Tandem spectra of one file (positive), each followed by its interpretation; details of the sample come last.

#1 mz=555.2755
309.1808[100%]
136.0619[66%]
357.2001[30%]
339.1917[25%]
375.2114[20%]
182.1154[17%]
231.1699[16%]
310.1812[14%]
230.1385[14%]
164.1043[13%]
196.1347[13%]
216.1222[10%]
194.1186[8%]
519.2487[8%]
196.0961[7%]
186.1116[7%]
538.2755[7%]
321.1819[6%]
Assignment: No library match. Formula: undetermined. Mass differences fit C6H12O6 to 375.2114, C12H20O10 to 231.1699. Retention 0.8 min.

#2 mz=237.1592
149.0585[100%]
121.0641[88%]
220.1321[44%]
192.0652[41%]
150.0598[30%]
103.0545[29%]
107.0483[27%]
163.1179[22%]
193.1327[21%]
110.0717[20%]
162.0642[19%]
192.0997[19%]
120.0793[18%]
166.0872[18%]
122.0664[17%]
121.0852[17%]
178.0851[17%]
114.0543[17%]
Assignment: Ion formula probably C13H21N2O2+. Retention 0.9 min.

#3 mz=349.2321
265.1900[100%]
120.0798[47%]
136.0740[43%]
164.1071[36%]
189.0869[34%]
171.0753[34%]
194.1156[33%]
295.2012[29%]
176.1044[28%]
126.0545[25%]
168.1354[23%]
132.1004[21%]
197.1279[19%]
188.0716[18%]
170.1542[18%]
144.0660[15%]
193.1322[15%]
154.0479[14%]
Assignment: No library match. Formula: undetermined. Mass differences fit 3 H2O to 295.2012. By mass alone: 170.1542 C10H20NO+, 164.1071 C10H14NO+, 144.0660 C6H10NO3+, 120.0798 C8H10N+. Possible markers: 120.0798 (phenylalanine immonium). Retention 0.9 min.

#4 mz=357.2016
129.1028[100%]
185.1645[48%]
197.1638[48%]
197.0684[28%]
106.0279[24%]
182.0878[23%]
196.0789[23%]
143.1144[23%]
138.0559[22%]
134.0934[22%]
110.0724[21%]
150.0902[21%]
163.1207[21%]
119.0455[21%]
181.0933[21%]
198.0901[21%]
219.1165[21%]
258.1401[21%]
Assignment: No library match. Tentative formulas, best first: C17H29N2O6+ 0.22. By mass alone: 129.1028 C6H13N2O+. Retention 0.8 min.

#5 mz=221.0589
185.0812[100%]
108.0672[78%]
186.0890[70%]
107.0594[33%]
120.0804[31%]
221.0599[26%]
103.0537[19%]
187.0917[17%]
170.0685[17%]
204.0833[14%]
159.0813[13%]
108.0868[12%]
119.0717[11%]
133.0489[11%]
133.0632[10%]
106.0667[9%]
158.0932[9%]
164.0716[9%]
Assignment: Ion C10H10ClN4+, likely [M+H]+ of C10H9ClN4; structure open. Estimated probability 0.80. Retention 0.8 min.
Fragment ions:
221.0599 C10H10ClN4+ precursor
186.0890 C10H10N4+•
185.0812 C10H9N4+ (HCl lost)
120.0804 C8H10N+ (C2ClN3 lost)
119.0717 C8H9N+•
108.0672 C6H8N2+•
107.0594 C6H7N2+ (C4H3ClN2 lost)
103.0537 C8H7+ (C2H3ClN4 lost)

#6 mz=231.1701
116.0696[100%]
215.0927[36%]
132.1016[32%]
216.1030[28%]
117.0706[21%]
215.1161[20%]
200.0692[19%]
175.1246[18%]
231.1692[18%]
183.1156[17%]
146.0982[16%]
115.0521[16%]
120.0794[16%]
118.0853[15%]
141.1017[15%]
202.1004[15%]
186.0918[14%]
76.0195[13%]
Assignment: Ion formula probably C11H23N2O3+. Retention 0.9 min.

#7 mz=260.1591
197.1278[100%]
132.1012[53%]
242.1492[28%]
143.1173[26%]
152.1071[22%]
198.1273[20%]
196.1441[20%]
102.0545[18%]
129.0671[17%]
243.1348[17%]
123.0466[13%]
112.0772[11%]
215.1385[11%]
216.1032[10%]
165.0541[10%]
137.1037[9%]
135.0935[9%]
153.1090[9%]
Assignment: Ion formula probably C11H22N3O4+. Estimated probability 0.52. Retention 0.7 min.
Fragment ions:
243.1348 C11H19N2O4+ (NH3 lost)
242.1492 C11H20N3O3+ (H2O lost)
215.1385 C10H19N2O3+ (CH3NO lost)
197.1278 C10H17N2O2+ (CH5NO2 lost)
196.1441 C10H18N3O+ (CH2O2 + H2O lost)
152.1071 C9H14NO+ (C2H8N2O3 lost)
143.1173 C7H15N2O+ (C4H7NO3 lost)
132.1012 C6H14NO2+ (C5H8N2O2 lost)
102.0545 C4H8NO2+ (C7H14N2O2 lost)

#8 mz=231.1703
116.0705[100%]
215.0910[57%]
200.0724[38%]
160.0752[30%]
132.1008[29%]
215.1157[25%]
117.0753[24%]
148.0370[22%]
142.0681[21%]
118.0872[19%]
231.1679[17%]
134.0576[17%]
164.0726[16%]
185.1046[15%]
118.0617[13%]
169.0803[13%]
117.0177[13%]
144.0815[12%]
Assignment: Ion formula probably C11H23N2O3+. This scan alone may not settle the call. Some main peaks are unassigned, so the spectrum may be mixed. Retention 0.9 min.

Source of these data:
Listed for the study as a whole: Homo sapiens, Rattus norvegicus
Acquired on: maXis
Preparation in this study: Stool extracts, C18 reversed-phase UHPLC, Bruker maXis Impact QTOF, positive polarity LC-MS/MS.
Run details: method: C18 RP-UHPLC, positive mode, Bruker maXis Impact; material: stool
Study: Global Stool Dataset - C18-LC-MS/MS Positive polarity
